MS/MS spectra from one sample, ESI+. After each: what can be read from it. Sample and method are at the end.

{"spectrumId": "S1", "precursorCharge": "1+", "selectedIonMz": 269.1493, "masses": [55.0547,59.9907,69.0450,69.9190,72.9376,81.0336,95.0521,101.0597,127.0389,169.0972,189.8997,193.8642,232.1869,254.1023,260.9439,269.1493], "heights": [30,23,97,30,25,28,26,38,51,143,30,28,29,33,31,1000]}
Ion formula probably C13H21N2O4+. A better scan would help confirm this. Estimated probability 0.79. RT = 32 s.
Fragment ions: 55.0547: C4H7+ | 69.0450: C3H5N2+ | 81.0336: C5H5O+ | 101.0597: C5H9O2+ | 127.0389: C6H7O3+ | 169.0972: C8H13N2O2+ | 269.1493: C13H21N2O4+ precursor

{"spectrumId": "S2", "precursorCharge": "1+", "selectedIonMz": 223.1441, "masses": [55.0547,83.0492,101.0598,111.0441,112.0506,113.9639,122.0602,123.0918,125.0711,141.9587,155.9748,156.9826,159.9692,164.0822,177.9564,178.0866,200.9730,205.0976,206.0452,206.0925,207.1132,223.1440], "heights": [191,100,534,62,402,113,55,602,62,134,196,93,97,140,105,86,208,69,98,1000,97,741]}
The ion is C12H19N2O2+. A better scan would help confirm this. RT = 27 s

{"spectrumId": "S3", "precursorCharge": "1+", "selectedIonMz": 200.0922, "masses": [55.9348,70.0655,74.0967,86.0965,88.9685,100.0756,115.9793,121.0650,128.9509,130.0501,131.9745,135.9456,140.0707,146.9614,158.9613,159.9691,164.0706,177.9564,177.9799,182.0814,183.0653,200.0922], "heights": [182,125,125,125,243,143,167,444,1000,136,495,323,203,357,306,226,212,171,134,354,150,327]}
The ion is C9H14NO4+. Some main peaks are unassigned, so the spectrum may be mixed. RT = 32 s

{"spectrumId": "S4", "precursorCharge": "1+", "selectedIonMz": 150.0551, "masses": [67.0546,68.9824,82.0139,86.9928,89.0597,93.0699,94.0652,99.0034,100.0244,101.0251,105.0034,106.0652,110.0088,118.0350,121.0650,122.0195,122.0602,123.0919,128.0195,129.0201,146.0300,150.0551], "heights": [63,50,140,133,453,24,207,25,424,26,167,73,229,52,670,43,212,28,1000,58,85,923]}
Ion formula probably C8H8NO2+. Some main peaks are unassigned, so the spectrum may be mixed. RT = 24 s

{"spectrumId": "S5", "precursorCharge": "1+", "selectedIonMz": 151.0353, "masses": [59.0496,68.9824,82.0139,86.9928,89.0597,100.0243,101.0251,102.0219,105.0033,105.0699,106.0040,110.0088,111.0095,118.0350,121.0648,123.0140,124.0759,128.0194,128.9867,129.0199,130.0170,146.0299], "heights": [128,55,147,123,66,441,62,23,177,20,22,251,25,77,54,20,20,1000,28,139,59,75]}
Reads as magnesium adduct ion (MgC5H7N2O2+). Estimated probability 0.79. RT = 29 s

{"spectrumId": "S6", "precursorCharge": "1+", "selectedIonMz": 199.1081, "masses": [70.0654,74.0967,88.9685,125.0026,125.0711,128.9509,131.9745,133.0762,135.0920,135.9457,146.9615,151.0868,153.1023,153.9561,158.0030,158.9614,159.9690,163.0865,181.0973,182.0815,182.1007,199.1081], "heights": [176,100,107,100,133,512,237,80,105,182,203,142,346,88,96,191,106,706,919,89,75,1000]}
Ion formula probably C9H15N2O3+. Estimated probability 0.77. RT = 26 s.
Fragment ions: 70.0654: C4H8N+ | 74.0967: C4H12N+ | 125.0711: C6H9N2O+ (loss of C3H6O2) | 133.0762: C8H9N2+ (loss of CH6O3) | 135.0920: C8H11N2+ (loss of CH2O2 + H2O) | 151.0868: C8H11N2O+ (loss of CH4O2) | 153.1023: C8H13N2O+ (loss of CH2O2) | 163.0865: C9H11N2O+ (loss of 2 H2O) | 181.0973: C9H13N2O2+ (loss of H2O) | 182.0815: C9H12NO3+ (loss of NH3) | 199.1081: C9H15N2O3+ precursor

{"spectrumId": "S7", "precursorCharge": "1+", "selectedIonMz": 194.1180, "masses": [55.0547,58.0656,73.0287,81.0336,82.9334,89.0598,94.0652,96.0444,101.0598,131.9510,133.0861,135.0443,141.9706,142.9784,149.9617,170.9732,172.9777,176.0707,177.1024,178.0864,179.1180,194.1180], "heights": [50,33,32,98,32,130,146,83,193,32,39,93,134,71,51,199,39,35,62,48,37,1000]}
Ion formula probably C11H16NO2+. Estimated probability 0.68. RT = 26 s.
Fragment ions: 55.0547: C4H7+ | 58.0656: C3H8N+ | 73.0287: C3H5O2+ | 81.0336: C5H5O+ | 94.0652: C6H8N+ | 96.0444: C5H6NO+ (loss of C6H10O) | 101.0598: C5H9O2+ (loss of C6H7N) | 135.0443: C8H7O2+ (loss of C3H9N) | 178.0864: C10H12NO2+ (loss of CH4) | 194.1180: C11H16NO2+ precursor

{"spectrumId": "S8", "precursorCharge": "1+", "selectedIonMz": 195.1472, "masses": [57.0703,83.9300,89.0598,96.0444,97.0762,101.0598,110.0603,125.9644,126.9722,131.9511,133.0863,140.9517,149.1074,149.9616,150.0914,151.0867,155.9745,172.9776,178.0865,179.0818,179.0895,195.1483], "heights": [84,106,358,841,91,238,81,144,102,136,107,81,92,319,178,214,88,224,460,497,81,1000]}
The ion is C9H20N2NaO+. This ion alone may not settle the call. RT = 29 s

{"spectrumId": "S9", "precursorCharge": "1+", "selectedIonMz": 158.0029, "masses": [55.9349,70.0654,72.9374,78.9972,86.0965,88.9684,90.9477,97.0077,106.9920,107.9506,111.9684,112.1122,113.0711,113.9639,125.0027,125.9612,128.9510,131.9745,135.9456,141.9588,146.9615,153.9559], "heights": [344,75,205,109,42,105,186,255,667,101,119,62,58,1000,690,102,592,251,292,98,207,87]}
Reads as iron adduct ion (FeC5H10O2+). A better scan would help confirm this. Estimated probability 0.95. RT = 26 s

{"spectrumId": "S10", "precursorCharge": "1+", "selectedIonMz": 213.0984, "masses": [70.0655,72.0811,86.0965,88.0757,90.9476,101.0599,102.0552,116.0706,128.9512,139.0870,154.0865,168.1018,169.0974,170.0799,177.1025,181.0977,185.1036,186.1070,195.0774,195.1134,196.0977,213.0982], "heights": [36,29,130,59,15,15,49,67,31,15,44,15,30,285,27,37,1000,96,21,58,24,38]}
[M+H]+ of C8H12N4O3; best candidate, uncertain: CN(C=O)c1c(N)n(C)c(=O)n(C)c1=O. Estimated probability 0.60. RT = 30 s.
Fragment ions: 86.0965: C5H12N+ | 88.0757: C4H10NO+ | 102.0552: C4H8NO2+ | 116.0706: C5H10NO2+ (loss of C3H3N3O) | 170.0799: C6H10N4O2+• | 185.1036: C7H13N4O2+ (loss of CO) | 213.0982: C8H13N4O3+ precursor
Ranked candidates for C8H12N4O3 [M+H]+: CN(C=O)c1c(N)n(C)c(=O)n(C)c1=O (60%) | not listed (40%)

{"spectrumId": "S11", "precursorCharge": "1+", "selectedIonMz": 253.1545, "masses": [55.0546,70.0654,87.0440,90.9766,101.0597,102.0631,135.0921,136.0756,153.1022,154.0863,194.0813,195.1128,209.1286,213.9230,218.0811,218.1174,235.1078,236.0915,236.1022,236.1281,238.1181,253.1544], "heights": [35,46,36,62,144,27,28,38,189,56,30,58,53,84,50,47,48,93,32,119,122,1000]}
Ion formula probably C13H21N2O3+. Estimated probability 0.57. RT = 31 s.
Fragment ions: 55.0546: C4H7+ | 70.0654: C4H8N+ | 87.0440: C4H7O2+ | 101.0597: C5H9O2+ | 135.0921: C8H11N2+ | 136.0756: C8H10NO+ | 153.1022: C8H13N2O+ | 154.0863: C8H12NO2+ (loss of C5H9NO) | 194.0813: C10H12NO3+ (loss of C3H9N) | 195.1128: C10H15N2O2+ (loss of C3H6O) | 209.1286: C11H17N2O2+ (loss of C2H4O) | 218.1174: C13H16NO2+ (loss of H2O + NH3) | 236.1281: C13H18NO3+ (loss of NH3) | 253.1544: C13H21N2O3+ precursor

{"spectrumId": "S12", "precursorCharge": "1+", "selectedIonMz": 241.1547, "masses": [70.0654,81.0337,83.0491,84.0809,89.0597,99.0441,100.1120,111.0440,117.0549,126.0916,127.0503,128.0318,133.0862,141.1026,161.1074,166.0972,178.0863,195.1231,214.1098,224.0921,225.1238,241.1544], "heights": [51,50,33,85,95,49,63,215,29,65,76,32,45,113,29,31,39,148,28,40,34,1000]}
C12H21N2O3+; most likely C12H20N2O3 as [M+H]+. No structure assigned. Estimated probability 0.76. RT = 33 s.
Fragment ions: 70.0654: C4H8N+ | 81.0337: C5H5O+ | 83.0491: C5H7O+ | 84.0809: C5H10N+ | 99.0441: C5H7O2+ | 100.1120: C6H14N+ | 111.0440: C6H7O2+ | 117.0549: C5H9O3+ | 126.0916: C7H12NO+ | 127.0503: C5H7N2O2+ | 141.1026: C7H13N2O+ | 161.1074: C10H13N2+ (loss of C2H8O3) | 178.0863: C10H12NO2+ (loss of C2H9NO) | 225.1238: C11H17N2O3+ (loss of CH4) | 241.1544: C12H21N2O3+ precursor

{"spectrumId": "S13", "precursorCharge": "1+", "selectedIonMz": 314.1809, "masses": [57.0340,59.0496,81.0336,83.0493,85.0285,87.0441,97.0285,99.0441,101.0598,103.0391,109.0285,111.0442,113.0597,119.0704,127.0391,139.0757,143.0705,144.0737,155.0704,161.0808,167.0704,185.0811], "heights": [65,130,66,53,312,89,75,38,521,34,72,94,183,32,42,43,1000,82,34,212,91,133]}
C12H28NO8+; most likely C12H24O8 as [M+NH4]+. No structure assigned. Estimated probability 0.81. RT = 26 s.
Fragment ions: 57.0340: C3H5O+ | 59.0496: C3H7O+ | 81.0336: C5H5O+ | 83.0493: C5H7O+ | 85.0285: C4H5O2+ | 87.0441: C4H7O2+ | 97.0285: C5H5O2+ | 101.0598: C5H9O2+ | 109.0285: C6H5O2+ | 111.0442: C6H7O2+ | 113.0597: C6H9O2+ | 127.0391: C6H7O3+ | 139.0757: C8H11O2+ | 143.0705: C7H11O3+ | 161.0808: C7H13O4+ | 167.0704: C9H11O3+ | 185.0811: C9H13O4+

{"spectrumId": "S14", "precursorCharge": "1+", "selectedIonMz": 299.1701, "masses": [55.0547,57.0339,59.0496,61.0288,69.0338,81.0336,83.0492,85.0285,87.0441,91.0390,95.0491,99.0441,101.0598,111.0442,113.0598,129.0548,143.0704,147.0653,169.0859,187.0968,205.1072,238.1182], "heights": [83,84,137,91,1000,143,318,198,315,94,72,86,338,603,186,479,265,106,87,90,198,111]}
Ion formula probably C12H27O8+. Estimated probability 0.78. RT = 27 s.
Fragment ions: 55.0547: C4H7+ | 57.0339: C3H5O+ | 59.0496: C3H7O+ | 61.0288: C2H5O2+ | 69.0338: C4H5O+ | 81.0336: C5H5O+ | 83.0492: C5H7O+ | 85.0285: C4H5O2+ | 87.0441: C4H7O2+ | 91.0390: C3H7O3+ | 95.0491: C6H7O+ | 99.0441: C5H7O2+ | 101.0598: C5H9O2+ | 111.0442: C6H7O2+ | 113.0598: C6H9O2+ | 129.0548: C6H9O3+ | 143.0704: C7H11O3+ | 147.0653: C6H11O4+ | 169.0859: C9H13O3+ | 187.0968: C9H15O4+ | 205.1072: C9H17O5+ (loss of C3H10O3)

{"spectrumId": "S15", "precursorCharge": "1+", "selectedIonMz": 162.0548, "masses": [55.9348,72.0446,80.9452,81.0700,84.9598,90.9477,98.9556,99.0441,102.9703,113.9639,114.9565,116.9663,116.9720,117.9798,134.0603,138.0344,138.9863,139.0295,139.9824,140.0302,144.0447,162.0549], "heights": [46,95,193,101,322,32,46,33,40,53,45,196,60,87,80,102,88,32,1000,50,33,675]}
Reads as magnesium adduct ion (MgC3H12N3OS+). Estimated probability 0.56. RT = 31 s

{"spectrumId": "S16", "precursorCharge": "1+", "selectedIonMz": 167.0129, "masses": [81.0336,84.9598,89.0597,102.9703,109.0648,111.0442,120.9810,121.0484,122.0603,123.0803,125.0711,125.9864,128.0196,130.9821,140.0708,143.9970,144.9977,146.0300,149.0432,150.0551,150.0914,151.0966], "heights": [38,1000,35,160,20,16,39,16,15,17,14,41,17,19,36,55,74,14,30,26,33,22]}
Likely inorganic or metal-containing ion. Estimated probability 0.80. RT = 27 s

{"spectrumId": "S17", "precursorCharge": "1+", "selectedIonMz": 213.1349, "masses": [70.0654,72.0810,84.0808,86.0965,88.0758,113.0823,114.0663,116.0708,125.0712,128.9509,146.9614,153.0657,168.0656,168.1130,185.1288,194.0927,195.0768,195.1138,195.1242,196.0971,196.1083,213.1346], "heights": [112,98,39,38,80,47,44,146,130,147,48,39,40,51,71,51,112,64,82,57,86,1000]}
Ion formula probably C9H17N4O2+. Estimated probability 0.86. RT = 25 s.
Fragment ions: 70.0654: C4H8N+ | 72.0810: C4H10N+ | 84.0808: C5H10N+ | 86.0965: C5H12N+ | 88.0758: C4H10NO+ | 113.0823: C4H9N4+ | 114.0663: C4H8N3O+ (loss of C5H9NO) | 116.0708: C5H10NO2+ (loss of C4H7N3) | 125.0712: C6H9N2O+ (loss of C3H8N2O) | 153.0657: C7H9N2O2+ (loss of C2H8N2) | 168.1130: C8H14N3O+ (loss of CH3NO) | 195.1242: C9H15N4O+ (loss of H2O) | 196.1083: C9H14N3O2+ (loss of NH3) | 213.1346: C9H17N4O2+ precursor

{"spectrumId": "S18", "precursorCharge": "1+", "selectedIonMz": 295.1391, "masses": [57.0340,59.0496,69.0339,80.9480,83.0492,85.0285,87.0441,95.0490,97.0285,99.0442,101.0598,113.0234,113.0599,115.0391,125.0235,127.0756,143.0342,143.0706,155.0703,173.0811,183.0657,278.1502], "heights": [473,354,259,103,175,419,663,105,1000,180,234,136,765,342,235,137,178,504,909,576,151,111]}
C12H23O8+; most likely C12H22O8 as [M+H]+. No structure assigned. Estimated probability 0.84. RT = 25 s.
Fragment ions: 57.0340: C3H5O+ | 59.0496: C3H7O+ | 69.0339: C4H5O+ | 83.0492: C5H7O+ | 85.0285: C4H5O2+ | 87.0441: C4H7O2+ | 95.0490: C6H7O+ | 97.0285: C5H5O2+ | 99.0442: C5H7O2+ | 101.0598: C5H9O2+ | 113.0234: C5H5O3+ | 113.0599: C6H9O2+ | 115.0391: C5H7O3+ | 125.0235: C6H5O3+ | 127.0756: C7H11O2+ | 143.0342: C6H7O4+ | 143.0706: C7H11O3+ | 155.0703: C8H11O3+ | 173.0811: C8H13O4+ | 183.0657: C9H11O4+

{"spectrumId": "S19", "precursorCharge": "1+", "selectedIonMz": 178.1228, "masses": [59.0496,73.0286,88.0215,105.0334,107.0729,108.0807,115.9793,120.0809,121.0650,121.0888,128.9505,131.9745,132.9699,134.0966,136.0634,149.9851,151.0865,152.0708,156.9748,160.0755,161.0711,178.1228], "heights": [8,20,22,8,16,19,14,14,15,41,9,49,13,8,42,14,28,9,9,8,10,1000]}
C11H16NO+; most likely C11H15NO as [M+H]+. No structure assigned. RT = 28 s

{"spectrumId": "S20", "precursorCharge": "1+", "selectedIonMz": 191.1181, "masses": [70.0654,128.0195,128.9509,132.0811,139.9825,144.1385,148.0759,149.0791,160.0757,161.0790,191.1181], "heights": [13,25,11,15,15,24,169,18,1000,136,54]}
[M+H]+ of C11H14N2O, probably N-Methylserotonin, CNCCc1c[nH]c2ccc(O)cc12. Likely class: Indoles and derivatives. Estimated probability 0.78. RT = 30 s.
Fragment ions: 148.0759: C9H10NO+ (loss of C2H5N) | 160.0757: C10H10NO+ (loss of CH5N) | 191.1181: C11H15N2O+ precursor
Ranked candidates for C11H14N2O [M+H]+: N-Methylserotonin, CNCCc1c[nH]c2ccc(O)cc12 (78%) | not listed (22%)

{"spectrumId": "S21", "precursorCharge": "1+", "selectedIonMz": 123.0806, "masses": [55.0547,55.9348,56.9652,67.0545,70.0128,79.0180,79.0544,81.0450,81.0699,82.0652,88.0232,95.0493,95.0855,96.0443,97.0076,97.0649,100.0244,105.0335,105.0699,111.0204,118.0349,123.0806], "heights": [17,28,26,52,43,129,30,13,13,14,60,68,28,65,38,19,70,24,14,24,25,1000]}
C8H11O+; most likely C8H10O as [M+H]+. No structure assigned. RT = 32 s

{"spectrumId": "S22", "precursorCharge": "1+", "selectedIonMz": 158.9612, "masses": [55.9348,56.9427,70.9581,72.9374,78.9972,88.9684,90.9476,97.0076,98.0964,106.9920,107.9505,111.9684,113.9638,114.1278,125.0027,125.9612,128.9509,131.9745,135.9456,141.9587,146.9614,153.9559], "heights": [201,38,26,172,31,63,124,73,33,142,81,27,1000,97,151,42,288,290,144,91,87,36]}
Likely inorganic or metal-containing ion. Estimated probability 0.80. RT = 28 s

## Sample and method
Species: Homo sapiens
Instrument: Q Exactive
Preparation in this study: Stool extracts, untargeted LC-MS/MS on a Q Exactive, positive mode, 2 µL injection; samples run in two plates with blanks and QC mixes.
Material: stool
Method: positive mode, Q Exactive
Clinical group: schizophrenia
Study: Schizophrenia and aging study
